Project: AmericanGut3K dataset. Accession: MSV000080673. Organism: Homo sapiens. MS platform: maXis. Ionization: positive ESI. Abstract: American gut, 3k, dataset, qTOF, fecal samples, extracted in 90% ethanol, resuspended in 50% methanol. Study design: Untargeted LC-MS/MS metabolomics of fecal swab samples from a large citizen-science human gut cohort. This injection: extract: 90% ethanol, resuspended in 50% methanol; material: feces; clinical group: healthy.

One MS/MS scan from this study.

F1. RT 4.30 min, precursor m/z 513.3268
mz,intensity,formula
99.0789,10,
123.1094,11,
143.1070,100,C8H15O2+
144.0785,11,
144.1107,16,
186.0877,10,
225.1191,11,
239.1672,11,
276.1578,11,
511.6070,13,
Call: Tentative composition C24H49O11+. Confidence 0.60.
Ranked candidates for C24H48O11 [M+H]+: CCC(C)(C)C(=O)OCCOCCOCCOCCOCCOCCOCCOCCOCCO: 0.10; CCCCCC(=O)OCCOCCOCCOCCOCCOCCOCCOCCOCCO: 0.05; CCCCOCC1(OCCOCCOCCO)COCCOCCOCCOCCOCCOC1: 0.04; none of these: 0.81
